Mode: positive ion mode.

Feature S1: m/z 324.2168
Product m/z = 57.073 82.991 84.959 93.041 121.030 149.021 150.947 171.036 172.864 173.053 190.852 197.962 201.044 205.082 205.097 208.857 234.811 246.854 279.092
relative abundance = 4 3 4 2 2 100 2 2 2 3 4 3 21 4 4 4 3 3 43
Ion formula probably C18H30NO4+. This scan alone may not settle the call. Much of the strong signal is not assigned to this ion. Retention time: 40.9 min.

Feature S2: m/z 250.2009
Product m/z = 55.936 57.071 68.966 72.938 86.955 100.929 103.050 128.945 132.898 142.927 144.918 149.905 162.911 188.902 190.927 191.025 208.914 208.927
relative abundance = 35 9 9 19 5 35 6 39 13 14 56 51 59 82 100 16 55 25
By mass alone: 57.071 C4H9+. Retention time: 41.0 min.

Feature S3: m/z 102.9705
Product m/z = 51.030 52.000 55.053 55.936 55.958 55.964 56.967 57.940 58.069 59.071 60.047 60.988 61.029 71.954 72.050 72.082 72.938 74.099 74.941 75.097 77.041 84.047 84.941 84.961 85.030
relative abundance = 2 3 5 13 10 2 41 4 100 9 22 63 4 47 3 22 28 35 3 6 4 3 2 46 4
Neutral losses: H2O to 84.961. Retention time: 41.3 min.

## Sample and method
Source given for the study: vinegar
Mass spectrometer: Agilent 5977B,  TripleTOF5600
Material: commercial vinegar
Data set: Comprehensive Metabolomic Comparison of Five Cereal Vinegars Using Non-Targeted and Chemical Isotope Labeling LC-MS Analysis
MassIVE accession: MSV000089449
